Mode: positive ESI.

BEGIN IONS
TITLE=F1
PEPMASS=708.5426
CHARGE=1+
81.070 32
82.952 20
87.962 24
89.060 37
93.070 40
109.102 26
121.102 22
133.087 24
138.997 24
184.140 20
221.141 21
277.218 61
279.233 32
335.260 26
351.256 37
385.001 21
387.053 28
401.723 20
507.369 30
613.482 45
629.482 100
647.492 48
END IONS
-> Ion formula probably C41H74NO8+. Retention time: 2.8 min. Energy setting: 35.

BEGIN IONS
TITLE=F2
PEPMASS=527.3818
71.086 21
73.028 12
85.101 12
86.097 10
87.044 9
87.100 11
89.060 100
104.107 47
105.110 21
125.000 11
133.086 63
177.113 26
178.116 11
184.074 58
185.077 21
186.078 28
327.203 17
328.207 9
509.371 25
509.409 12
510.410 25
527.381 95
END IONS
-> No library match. Formula candidates: C25H56N2O7P+ (75% of fragment height). By mass alone: 133.086 C6H13O3+, 104.107 C5H14NO+, 89.060 C4H9O2+, 87.044 C4H7O2+, 86.097 C5H12N+, 85.101 C6H13+, 73.028 C3H5O2+, 71.086 C5H11+. Commonly read as 133.086 (polyethylene glycol unit), 104.107 (choline), 89.060 (polyethylene glycol unit), though other structures fit. The spectrum may be mixed. Retention time: 2.8 min. Energy setting: 35.

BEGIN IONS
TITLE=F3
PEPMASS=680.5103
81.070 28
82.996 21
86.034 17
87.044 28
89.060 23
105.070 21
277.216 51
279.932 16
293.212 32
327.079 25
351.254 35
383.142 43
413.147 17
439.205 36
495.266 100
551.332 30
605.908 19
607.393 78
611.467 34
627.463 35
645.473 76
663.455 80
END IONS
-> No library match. No confident formula. Neutral losses: H2O + NH3 to 645.473. By mass alone: 105.070 C8H9+, 89.060 C4H9O2+, 87.044 C4H7O2+, 81.070 C6H9+. Commonly read as 89.060 (polyethylene glycol unit), though other structures fit. The spectrum may be mixed. Retention time: 2.8 min. Energy setting: 35.

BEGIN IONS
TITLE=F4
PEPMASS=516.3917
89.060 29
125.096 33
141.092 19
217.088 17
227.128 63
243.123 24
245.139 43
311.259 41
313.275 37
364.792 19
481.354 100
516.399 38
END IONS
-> Ion formula probably C28H54NO7+. The spectrum may be mixed. Retention time: 2.8 min. Energy setting: 35.
Assigned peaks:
  481.354 C28H49O6+ loss of H2O + NH3
  313.275 C19H37O3+
  311.259 C19H35O3+
  245.139 C12H21O5+
  243.123 C12H19O5+
  227.128 C12H19O4+
  141.092 C8H13O2+
  125.096 C8H13O+

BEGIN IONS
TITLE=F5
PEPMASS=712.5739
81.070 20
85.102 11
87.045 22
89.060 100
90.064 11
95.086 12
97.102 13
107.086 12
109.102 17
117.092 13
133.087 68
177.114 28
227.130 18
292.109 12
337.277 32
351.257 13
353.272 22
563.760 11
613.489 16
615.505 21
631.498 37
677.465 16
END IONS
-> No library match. No confident formula. By mass alone: 107.086 C8H11+, 97.102 C7H13+, 95.086 C7H11+, 89.060 C4H9O2+, 87.045 C4H7O2+, 85.102 C6H13+, 81.070 C6H9+. Commonly read as 89.060 (polyethylene glycol unit), though other structures fit. The spectrum may be mixed. Retention time: 2.8 min. Energy setting: 35.

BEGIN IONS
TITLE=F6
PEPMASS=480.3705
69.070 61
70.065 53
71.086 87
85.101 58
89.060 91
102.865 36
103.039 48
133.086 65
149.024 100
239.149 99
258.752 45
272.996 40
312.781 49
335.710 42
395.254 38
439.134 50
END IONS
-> Ion formula probably C28H50NO5+. Estimated probability 0.60. Retention time: 2.8 min. Energy setting: 35.
Assigned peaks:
  149.024 C8H5O3+
  103.039 C4H7O3+
  85.101 C6H13+
  71.086 C5H11+
  70.065 C4H8N+
  69.070 C5H9+

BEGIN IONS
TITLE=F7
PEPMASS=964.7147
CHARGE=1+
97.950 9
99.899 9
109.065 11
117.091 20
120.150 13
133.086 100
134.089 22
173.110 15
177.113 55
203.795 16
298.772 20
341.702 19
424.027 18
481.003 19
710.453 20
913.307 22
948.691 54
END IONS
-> The ion is C48H102NO17+. This scan alone may not settle the call. Retention time: 2.9 min. Energy setting: 35.

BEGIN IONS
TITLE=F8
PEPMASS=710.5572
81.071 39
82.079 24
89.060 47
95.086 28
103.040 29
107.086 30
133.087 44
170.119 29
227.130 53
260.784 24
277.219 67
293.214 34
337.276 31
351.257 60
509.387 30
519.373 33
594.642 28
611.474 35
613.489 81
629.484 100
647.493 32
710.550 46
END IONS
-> Ion formula probably C41H76NO8+. This scan alone may not settle the call. Retention time: 2.9 min. Energy setting: 35.

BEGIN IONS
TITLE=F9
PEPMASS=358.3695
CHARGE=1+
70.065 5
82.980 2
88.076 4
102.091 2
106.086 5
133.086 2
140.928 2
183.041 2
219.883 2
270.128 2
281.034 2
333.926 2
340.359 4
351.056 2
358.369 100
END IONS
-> The ion is C22H48NO2+. This scan alone may not settle the call. Estimated probability 0.92. Retention time: 2.9 min. Energy setting: 35.
Chance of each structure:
  behenic-acid, CCCCCCCCCCCCCCCCCCCCCC(=O)O as [M+NH4]+ (0.30)
  Stearyldiethanolamine, CCCCCCCCCCCCCCCCCCN(CCO)CCO as [M+H]+ (0.03)
  not listed (0.67)
Assigned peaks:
  358.369 C22H48NO2+ (precursor)
  340.359 C22H46NO+ loss of H2O
  106.086 C4H12NO2+
  102.091 C5H12NO+
  88.076 C4H10NO+
  70.065 C4H8N+

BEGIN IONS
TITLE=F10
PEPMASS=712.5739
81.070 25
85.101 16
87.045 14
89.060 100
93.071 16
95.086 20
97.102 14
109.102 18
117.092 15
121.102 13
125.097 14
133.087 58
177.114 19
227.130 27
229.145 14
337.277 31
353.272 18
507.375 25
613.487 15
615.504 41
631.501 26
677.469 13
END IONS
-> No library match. No confident formula. By mass alone: 95.086 C7H11+, 93.071 C7H9+, 89.060 C4H9O2+, 87.045 C4H7O2+, 85.101 C6H13+, 81.070 C6H9+. Commonly read as 89.060 (polyethylene glycol unit), though other structures fit. The spectrum may be mixed. Retention time: 2.9 min. Energy setting: 35.

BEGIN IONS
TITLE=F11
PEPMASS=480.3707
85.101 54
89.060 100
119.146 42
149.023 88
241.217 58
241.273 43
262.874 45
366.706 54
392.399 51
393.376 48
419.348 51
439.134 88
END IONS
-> Ion formula probably C28H50NO5+. This scan alone may not settle the call. Retention time: 2.9 min. Energy setting: 35.

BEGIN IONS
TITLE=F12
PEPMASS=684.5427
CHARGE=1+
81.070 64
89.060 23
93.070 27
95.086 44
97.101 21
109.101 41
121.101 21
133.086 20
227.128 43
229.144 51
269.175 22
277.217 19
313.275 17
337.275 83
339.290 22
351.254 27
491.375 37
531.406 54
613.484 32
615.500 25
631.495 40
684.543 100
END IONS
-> Ion formula probably C39H74NO8+. This scan alone may not settle the call. Estimated probability 0.76. Retention time: 2.9 min. Energy setting: 35.
Assigned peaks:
  684.543 C39H74NO8+ (precursor)
  631.495 C39H67O6+ loss of 2 H2O + NH3
  613.484 C39H65O5+ loss of H9NO3
  351.254 C21H35O4+
  339.290 C21H39O3+
  337.275 C21H37O3+
  313.275 C19H37O3+
  277.217 C18H29O2+
  269.175 C15H25O4+
  229.144 C12H21O4+
  227.128 C12H19O4+
  109.101 C8H13+
  97.101 C7H13+
  95.086 C7H11+
  93.070 C7H9+
  81.070 C6H9+

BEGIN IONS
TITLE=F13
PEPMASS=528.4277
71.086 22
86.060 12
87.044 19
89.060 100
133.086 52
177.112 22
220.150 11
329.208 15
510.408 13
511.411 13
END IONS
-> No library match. Formula candidates: C30H58NO6+ (71% of fragment height). Assuming C30H58NO6+: peaks explained: 87.044 C4H7O2+, 71.086 C5H11+. Retention time: 2.9 min. Energy setting: 35.

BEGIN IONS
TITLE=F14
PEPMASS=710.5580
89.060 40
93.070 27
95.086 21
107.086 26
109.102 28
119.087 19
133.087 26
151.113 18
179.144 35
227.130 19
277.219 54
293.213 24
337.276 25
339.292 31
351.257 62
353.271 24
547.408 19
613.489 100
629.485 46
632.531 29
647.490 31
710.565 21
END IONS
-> Ion formula probably C41H76NO8+. This scan alone may not settle the call. Estimated probability 0.70. Retention time: 2.9 min. Energy setting: 35.
Assigned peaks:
  710.565 C41H76NO8+ (precursor)
  647.490 C39H67O7+ loss of C2H9NO
  353.271 C24H35NO+•
  351.257 C24H33NO+•
  339.292 C24H37N+•
  337.276 C24H35N+•
  293.213 C21H27N+•
  227.130 C15H17NO+•
  151.113 C10H15O+
  109.102 C8H13+
  107.086 C8H11+
  95.086 C7H11+
  93.070 C7H9+

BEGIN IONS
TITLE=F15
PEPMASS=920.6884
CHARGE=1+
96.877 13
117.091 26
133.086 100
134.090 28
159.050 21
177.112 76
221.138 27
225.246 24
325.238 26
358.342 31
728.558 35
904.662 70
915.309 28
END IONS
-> Ion formula probably C46H98NO16+. Estimated probability 0.87. Retention time: 2.9 min. Energy setting: 35.
Assigned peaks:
  325.238 C19H33O4+
  221.138 C10H21O5+
  177.112 C8H17O4+
  133.086 C6H13O3+
  117.091 C6H13O2+

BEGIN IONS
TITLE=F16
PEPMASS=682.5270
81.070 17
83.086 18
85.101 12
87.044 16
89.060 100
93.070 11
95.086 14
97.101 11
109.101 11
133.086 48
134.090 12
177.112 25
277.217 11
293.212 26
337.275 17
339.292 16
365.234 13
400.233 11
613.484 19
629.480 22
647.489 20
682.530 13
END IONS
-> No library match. Formula candidates: C39H72NO8+ (96% of fragment height). Top candidate: [M+H]+ of C39H71NO8. Assuming C39H72NO8+: fragment formulas: 647.489 C39H67O7+, 629.480 C39H65O6+, 400.233 C20H34NO7+, 365.234 C21H33O5+, 337.275 C21H37O3+, 293.212 C18H29O3+, 277.217 C18H29O2+, 109.101 C8H13+, 97.101 C7H13+, 95.086 C7H11+, 93.070 C7H9+, 87.044 C4H7O2+, 85.101 C6H13+, 83.086 C6H11+, 81.070 C6H9+. The spectrum may be mixed. Retention time: 2.9 min. Energy setting: 35.

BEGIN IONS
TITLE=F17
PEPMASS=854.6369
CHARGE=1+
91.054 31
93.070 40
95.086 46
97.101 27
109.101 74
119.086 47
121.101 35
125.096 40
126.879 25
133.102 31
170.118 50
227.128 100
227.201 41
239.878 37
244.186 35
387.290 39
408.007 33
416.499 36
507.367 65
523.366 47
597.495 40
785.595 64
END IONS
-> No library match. No confident formula. By mass alone: 170.118 C9H16NO2+, 133.102 C10H13+, 125.096 C8H13O+, 119.086 C9H11+, 109.101 C8H13+, 97.101 C7H13+, 95.086 C7H11+, 93.070 C7H9+, 91.054 C7H7+. Commonly read as 91.054 (benzyl or tropylium), though other structures fit. Retention time: 2.9 min. Energy setting: 35.

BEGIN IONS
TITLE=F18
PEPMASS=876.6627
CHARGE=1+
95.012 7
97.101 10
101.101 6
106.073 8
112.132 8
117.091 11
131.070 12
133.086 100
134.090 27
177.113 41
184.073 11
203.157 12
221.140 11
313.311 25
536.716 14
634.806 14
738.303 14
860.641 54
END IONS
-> [M+NH4]+ of C44H90O15; a weak lead is CCCCCCCCCCCCCCCCOCCOCCOCCOCCOCCOCCOCCOCCOCCOCCOCCOCCOCCOCCO or something close to it. Estimated probability 0.53. Retention time: 2.9 min. Energy setting: 35.
Chance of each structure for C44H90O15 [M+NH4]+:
  CCCCCCCCCCCCCCCCOCCOCCOCCOCCOCCOCCOCCOCCOCCOCCOCCOCCOCCOCCO (0.53)
  not listed (0.47)
Assigned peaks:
  313.311 C20H41O2+
  184.073 C9H12O4+•
  177.113 C8H17O4+
  133.086 C6H13O3+
  131.070 C6H11O3+
  117.091 C6H13O2+
  97.101 C7H13+

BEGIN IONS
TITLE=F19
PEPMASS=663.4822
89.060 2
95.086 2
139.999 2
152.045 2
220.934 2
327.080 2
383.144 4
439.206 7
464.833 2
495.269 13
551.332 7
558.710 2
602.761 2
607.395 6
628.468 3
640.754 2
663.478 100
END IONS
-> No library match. No confident formula. By mass alone: 152.045 C6H6N3O2+, 95.086 C7H11+, 89.060 C4H9O2+. Commonly read as 89.060 (polyethylene glycol unit), though other structures fit. Retention time: 2.9 min. Energy setting: 35.

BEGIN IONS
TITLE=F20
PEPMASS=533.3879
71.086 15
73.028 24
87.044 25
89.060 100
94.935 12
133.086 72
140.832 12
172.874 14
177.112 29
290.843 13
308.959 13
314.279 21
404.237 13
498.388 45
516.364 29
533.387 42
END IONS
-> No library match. No confident formula. By mass alone: 133.086 C6H13O3+, 89.060 C4H9O2+, 87.044 C4H7O2+, 73.028 C3H5O2+, 71.086 C5H11+. Commonly read as 133.086 (polyethylene glycol unit), 89.060 (polyethylene glycol unit), though other structures fit. Retention time: 3.0 min. Energy setting: 35.

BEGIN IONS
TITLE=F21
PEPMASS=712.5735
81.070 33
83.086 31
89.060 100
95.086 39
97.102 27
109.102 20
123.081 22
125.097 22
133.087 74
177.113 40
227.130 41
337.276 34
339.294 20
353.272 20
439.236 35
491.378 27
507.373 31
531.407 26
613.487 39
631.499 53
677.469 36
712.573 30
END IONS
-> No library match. No confident formula. By mass alone: 123.081 C8H11O+, 109.102 C8H13+, 97.102 C7H13+, 89.060 C4H9O2+, 83.086 C6H11+, 81.070 C6H9+. Commonly read as 89.060 (polyethylene glycol unit), though other structures fit. The spectrum may be mixed. Retention time: 3.0 min. Energy setting: 35.

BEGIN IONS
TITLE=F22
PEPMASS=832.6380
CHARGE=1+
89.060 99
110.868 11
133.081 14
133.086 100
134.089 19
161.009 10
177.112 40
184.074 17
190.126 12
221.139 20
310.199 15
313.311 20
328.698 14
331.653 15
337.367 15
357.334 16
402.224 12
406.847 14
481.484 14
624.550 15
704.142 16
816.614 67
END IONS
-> [M+NH4]+ of C42H86O14; a weak lead is CCCCCCCCCCCCCCCCOCCOCCOCCOCCOCCOCCOCCOCCOCCOCCOCCOCCOCCO or something close to it. This scan alone may not settle the call. Estimated probability 0.51. Retention time: 3.0 min. Energy setting: 35.
Chance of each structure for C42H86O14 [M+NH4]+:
  CCCCCCCCCCCCCCCCOCCOCCOCCOCCOCCOCCOCCOCCOCCOCCOCCOCCOCCO (0.51)
  not listed (0.49)
Assigned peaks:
  402.224 C20H34O8+•
  313.311 C20H41O2+
  221.139 C10H21O5+
  184.074 C9H12O4+•
  177.112 C8H17O4+
  161.009 C5H5O6+
  133.086 C6H13O3+
  89.060 C4H9O2+

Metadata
Organism or sample type: Homo sapiens
MS platform: Obitrap ID-X Tribrid
Sample metadata: clinical group: deceased body donor; time: 2-10 days (fresh, pre-placement); method: reversed-phase C18, positive ESI, lipidomics; material: tibial bone; decomposition stage: Fresh
Dataset: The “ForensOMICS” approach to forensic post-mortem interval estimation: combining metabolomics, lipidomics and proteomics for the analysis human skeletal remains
